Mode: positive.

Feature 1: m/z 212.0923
strong (>30%): 148.0762 [C9H10NO+] 166.0866 [C9H12NO2+] 194.0818 [C10H12NO3+] 212.0943 [precursor]
medium (5-30%): 70.0660 [C4H8N+] 79.0548 [C6H7+] 81.0342 [C5H5O+] 81.0707 [C6H9+] 86.0608 [C4H8NO+] 88.0764 [C4H10NO+] 91.0549 [C7H7+] 93.0706 [C7H9+] 98.0608 [C5H8NO+] 107.0499 [C7H7O+] 109.0289 [C6H5O2+] 110.0610 [C6H8NO+] 111.0448 [C6H7O2+] 120.0812 [C8H10N+] 125.0604 [C7H9O2+] 135.1170 136.0764 [C8H10NO+] 138.0918 [C8H12NO+] 151.0396 [C8H7O3+] 165.0553 [C9H9O3+] 166.0691 167.0710 [C9H11O3+] 185.0718 194.1177
Interpretation: C10H14NO4+; most likely C10H13NO4 as [M+H]+. No structure assigned. Elutes at 368 s.

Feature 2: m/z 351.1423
strong (>30%): 110.0607 351.1425 [precursor]
medium (5-30%): 81.0343 [C5H5O+] 82.0659 83.0499 [C5H7O+] 91.0549 [C7H7+] 95.0863 [C7H11+] 117.0704 [C9H9+] 119.0860 [C9H11+] 128.0712 137.0965 [C9H13O+] 145.0654 [C10H9O+] 146.0816 155.1070 [C9H15O2+] 173.1180 [C9H17O3+]
weak (<5%): 69.0342 [C4H5O+] 70.0658 72.0452 93.0704 [C7H9+] 98.0608 107.0498 [C7H7O+] 109.1017 [C8H13+] 111.0446 [C6H7O2+] 127.0398 [C6H7O3+] 129.0550 [C6H9O3+] 203.0529 [C6H12NaO6+] 306.1356 334.1311
Interpretation: C16H24NaO7+; most likely C16H24O7 as [M+Na]+. No structure assigned. Elutes at 370 s.
Structure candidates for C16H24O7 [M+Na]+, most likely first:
- Rhododendrin, CC(CCc1ccc(O)cc1)OC1OC(CO)C(O)C(O)C1O 10%
- not listed 90%

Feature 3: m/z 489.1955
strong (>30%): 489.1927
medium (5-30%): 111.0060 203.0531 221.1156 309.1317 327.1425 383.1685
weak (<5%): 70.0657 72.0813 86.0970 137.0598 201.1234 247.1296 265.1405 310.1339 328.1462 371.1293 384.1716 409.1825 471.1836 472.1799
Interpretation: Neutral losses: C6H10O5 to 327.1425. By mass alone: 86.0970 C5H12N+, 72.0813 C4H10N+. Elutes at 371 s.

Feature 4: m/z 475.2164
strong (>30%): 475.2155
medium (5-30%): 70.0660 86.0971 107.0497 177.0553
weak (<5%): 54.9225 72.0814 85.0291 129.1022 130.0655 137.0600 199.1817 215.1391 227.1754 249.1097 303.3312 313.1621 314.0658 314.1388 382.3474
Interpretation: By mass alone: 130.0655 C9H8N+, 107.0497 C7H7O+, 86.0971 C5H12N+, 85.0291 C4H5O2+, 72.0814 C4H10N+, 70.0660 C4H8N+. Commonly read as 86.0971 (leucine or isoleucine immonium), 70.0660 (proline immonium), though other structures fit. Elutes at 365 s.

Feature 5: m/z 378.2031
strong (>30%): 70.0660 [C4H8N+] 86.0974 [C5H12N+] 137.0602 [C8H9O2+] 138.0636
medium (5-30%): 107.0498 [C7H7O+] 136.0762 [C8H10NO+] 139.0654 144.0814 [C10H10N+] 166.0869 [C9H12NO2+] 181.0864 [C10H13O3+] 184.0972 [C9H14NO3+] 199.0971 [C10H15O4+] 215.1401 [C10H19N2O3+] 229.1201 [C10H17N2O4+] 247.1116 [C16H13N3+•] 361.1396
weak (<5%): 71.0691 81.0341 [C5H5O+] 84.0811 [C5H10N+] 87.1006 91.0549 97.0293 104.0534 109.0290 120.0814 [C8H10N+] 127.0396 150.0581 218.0661
Interpretation: C19H28N3O5+; most likely C19H27N3O5 as [M+H]+. No structure assigned. Elutes at 371 s.

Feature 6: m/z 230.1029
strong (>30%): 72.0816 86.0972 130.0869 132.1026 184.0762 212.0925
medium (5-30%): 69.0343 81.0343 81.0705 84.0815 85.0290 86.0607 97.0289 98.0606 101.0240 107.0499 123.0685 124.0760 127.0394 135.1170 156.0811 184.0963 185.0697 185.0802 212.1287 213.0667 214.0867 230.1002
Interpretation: Neutral losses: H2O to 212.0925, C5H8O4 to 98.0606. By mass alone: 132.1026 C6H14NO2+, 130.0869 C6H12NO2+, 127.0394 C6H7O3+, 124.0760 C7H10NO+, 107.0499 C7H7O+, 101.0240 C4H5O3+, 98.0606 C5H8NO+, 97.0289 C5H5O2+, 86.0972 C5H12N+, 86.0607 C4H8NO+, 85.0290 C4H5O2+, 84.0815 C5H10N+, 81.0705 C6H9+, 81.0343 C5H5O+, 72.0816 C4H10N+, 69.0343 C4H5O+. Commonly read as 84.0815 (lysine or pipecolate immonium), though other structures fit. Elutes at 367 s.

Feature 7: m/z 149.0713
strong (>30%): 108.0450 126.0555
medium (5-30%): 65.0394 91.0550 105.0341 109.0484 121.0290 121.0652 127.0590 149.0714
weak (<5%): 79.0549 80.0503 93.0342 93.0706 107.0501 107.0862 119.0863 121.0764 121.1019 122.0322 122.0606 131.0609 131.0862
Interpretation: Ion formula probably C8H9N2O+. Elutes at 370 s.

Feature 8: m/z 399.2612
strong (>30%): 70.0660 [C4H8N+] 86.0971 [C5H12N+] 173.0926 [C7H13N2O3+]
medium (5-30%): 72.0816 [C4H10N+] 107.0498 [C7H7O+] 183.1487 211.1446 [C11H19N2O2+] 382.1449 382.1845 399.2617 [precursor]
weak (<5%): 68.0647 71.0693 85.0291 [C4H5O2+] 110.0606 122.0608 123.0446 137.0597 [C8H9O2+] 140.0706 169.1337 [C9H17N2O+] 173.8994 174.0955 176.0928 187.1086 189.1241 238.1075 276.1443 295.1538 310.2140 [C16H28N3O3+]
Interpretation: C19H35N4O5+; most likely C19H34N4O5 as [M+H]+. No structure assigned. Elutes at 370 s.

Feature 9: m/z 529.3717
strong (>30%): 70.0660 [C4H8N+] 86.0972 [C5H12N+] 129.1028 [C6H13N2O+] 137.0605 [C8H9O2+] 529.3736 [precursor]
medium (5-30%): 72.0816 [C4H10N+] 84.0817 [C5H10N+] 85.0293 [C4H5O2+] 107.0498 [C7H7O+] 130.0867 [C6H12NO2+] 143.1180 [C7H15N2O+] 147.1129 [C6H15N2O2+] 163.0760 [C10H11O2+] 185.1650 [C10H21N2O+] 213.1602 [C11H21N2O2+] 270.1829 [C13H24N3O3+] 283.0970 315.1230 316.1500 [C11H20N6O5+•] 441.2514 477.1759
weak (<5%): 97.0294 110.0719 127.0389 199.1082 [C9H15N2O3+] 202.8351 247.1056 [C8H15N4O5+] 341.1236
Interpretation: C25H49N6O6+; most likely C25H48N6O6 as [M+H]+. No structure assigned. Elutes at 370 s.

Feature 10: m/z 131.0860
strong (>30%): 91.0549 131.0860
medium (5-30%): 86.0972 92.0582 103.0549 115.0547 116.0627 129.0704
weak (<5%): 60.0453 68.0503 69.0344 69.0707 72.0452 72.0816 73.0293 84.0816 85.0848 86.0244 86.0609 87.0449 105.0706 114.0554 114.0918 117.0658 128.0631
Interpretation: Neutral losses: C2H4 to 103.0549. By mass alone: 129.0704 C10H9+, 115.0547 C9H7+, 103.0549 C8H7+, 91.0549 C7H7+. Commonly read as 91.0549 (benzyl or tropylium), though other structures fit. Elutes at 368 s.

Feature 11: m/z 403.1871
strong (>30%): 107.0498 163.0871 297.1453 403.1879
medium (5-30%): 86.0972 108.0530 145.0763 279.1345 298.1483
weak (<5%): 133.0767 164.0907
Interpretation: Candidate ion formulas, none certain: C21H27N2O6+ (77% of fragment height). Top candidate: [M+H]+ of C21H26N2O6. Assuming C21H27N2O6+: main product ions: 297.1453 C14H21N2O5+, 279.1345 C14H19N2O4+, 163.0871 C9H11N2O+, 145.0763 C9H9N2+, 107.0498 C7H7O+, 86.0972 C5H12N+. Elutes at 368 s.

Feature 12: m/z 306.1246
strong (>30%): 288.1140 [C18H14N3O+] 289.1170 306.1244 [precursor]
medium (5-30%): 71.0865 149.0237 219.0921 [C15H11N2+] 219.1748 260.1181
weak (<5%): 74.0607 [C3H8NO+] 85.0290 86.0970 169.0760 188.0709 220.0958 220.1783 247.0876 261.1231 273.0901
Interpretation: C18H16N3O2+; most likely C18H15N3O2 as [M+H]+. No structure assigned. Elutes at 366 s.

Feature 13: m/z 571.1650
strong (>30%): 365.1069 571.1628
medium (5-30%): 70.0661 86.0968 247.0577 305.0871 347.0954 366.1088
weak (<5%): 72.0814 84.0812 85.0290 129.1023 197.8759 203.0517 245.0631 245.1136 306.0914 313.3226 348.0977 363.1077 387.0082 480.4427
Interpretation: By mass alone: 86.0968 C5H12N+, 85.0290 C4H5O2+, 72.0814 C4H10N+. Commonly read as 86.0968 (leucine or isoleucine immonium), though other structures fit. Elutes at 366 s.

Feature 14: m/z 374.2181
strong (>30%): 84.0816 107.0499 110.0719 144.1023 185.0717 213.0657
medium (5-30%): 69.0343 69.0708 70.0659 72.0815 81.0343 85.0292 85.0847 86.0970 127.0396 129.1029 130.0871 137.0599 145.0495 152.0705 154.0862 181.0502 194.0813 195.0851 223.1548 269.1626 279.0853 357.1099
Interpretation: By mass alone: 144.1023 C7H14NO2+, 130.0871 C6H12NO2+, 129.1029 C6H13N2O+, 127.0396 C6H7O3+, 110.0719 C5H8N3+, 107.0499 C7H7O+, 86.0970 C5H12N+, 85.0292 C4H5O2+, 84.0816 C5H10N+, 81.0343 C5H5O+, 72.0815 C4H10N+, 70.0659 C4H8N+, 69.0343 C4H5O+. Commonly read as 110.0719 (histidine immonium), 86.0970 (leucine or isoleucine immonium), 84.0816 (lysine or pipecolate immonium), though other structures fit. Elutes at 369 s.

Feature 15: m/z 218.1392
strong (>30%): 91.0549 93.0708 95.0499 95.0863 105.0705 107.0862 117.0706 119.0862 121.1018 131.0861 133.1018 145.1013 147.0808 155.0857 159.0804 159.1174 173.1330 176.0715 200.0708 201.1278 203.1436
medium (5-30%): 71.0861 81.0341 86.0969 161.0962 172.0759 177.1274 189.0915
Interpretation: Composition C10H20NO4+; not identified further. This scan alone may not settle the call. Elutes at 366 s.

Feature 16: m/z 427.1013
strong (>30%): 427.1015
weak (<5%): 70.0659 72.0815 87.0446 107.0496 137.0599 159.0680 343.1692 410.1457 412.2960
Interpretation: By mass alone: 107.0496 C7H7O+, 87.0446 C4H7O2+, 72.0815 C4H10N+, 70.0659 C4H8N+. Commonly read as 70.0659 (proline immonium), though other structures fit. Elutes at 366 s.

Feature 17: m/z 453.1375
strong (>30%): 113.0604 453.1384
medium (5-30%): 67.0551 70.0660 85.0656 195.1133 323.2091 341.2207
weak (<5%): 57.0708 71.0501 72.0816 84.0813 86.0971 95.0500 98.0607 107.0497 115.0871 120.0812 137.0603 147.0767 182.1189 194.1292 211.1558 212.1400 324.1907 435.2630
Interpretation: By mass alone: 115.0871 C5H11N2O+, 113.0604 C6H9O2+, 107.0497 C7H7O+, 95.0500 C6H7O+, 86.0971 C5H12N+, 85.0656 C5H9O+, 70.0660 C4H8N+, 67.0551 C5H7+. Commonly read as 70.0660 (proline immonium), though other structures fit. Elutes at 370 s.

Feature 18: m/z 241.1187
strong (>30%): 93.0374 108.0815 [C7H10N+] 154.0866 [C8H12NO2+] 167.0705 [C9H11O3+] 198.1129 [C10H16NO3+] 241.1183 [precursor]
medium (5-30%): 71.0499 [C4H7O+] 75.0269 81.0342 [C5H5O+] 81.0705 [C6H9+] 83.0498 [C5H7O+] 85.0655 [C5H9O+] 91.0549 [C7H7+] 93.0702 [C7H9+] 96.0816 [C6H10N+] 99.0446 [C5H7O2+] 107.0498 [C7H7O+] 110.0603 [C6H8NO+] 134.0974 [C9H12N+] 136.0620 [C4H10NO4+] 136.0760 [C8H10NO+] 178.0866 [C10H12NO2+] 180.1024 [C10H14NO2+] 196.0971 [C10H14NO3+] 199.1158 223.1082 [C11H15N2O3+] 224.0924 [C11H14NO4+] 224.1288
Interpretation: Ion formula probably C11H17N2O4+. Elutes at 365 s.

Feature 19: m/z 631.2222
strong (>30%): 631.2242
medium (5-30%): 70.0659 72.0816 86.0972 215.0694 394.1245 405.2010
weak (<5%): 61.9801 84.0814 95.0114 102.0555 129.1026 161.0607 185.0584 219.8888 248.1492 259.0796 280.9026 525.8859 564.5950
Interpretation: By mass alone: 129.1026 C6H13N2O+, 102.0555 C4H8NO2+, 86.0972 C5H12N+, 84.0814 C5H10N+, 72.0816 C4H10N+, 70.0659 C4H8N+. Commonly read as 86.0972 (leucine or isoleucine immonium), 70.0659 (proline immonium), though other structures fit. Elutes at 369 s.

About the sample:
Source: Cyrtopodium glutiniferum
Acquired on: Q Exactive Plus
Preparation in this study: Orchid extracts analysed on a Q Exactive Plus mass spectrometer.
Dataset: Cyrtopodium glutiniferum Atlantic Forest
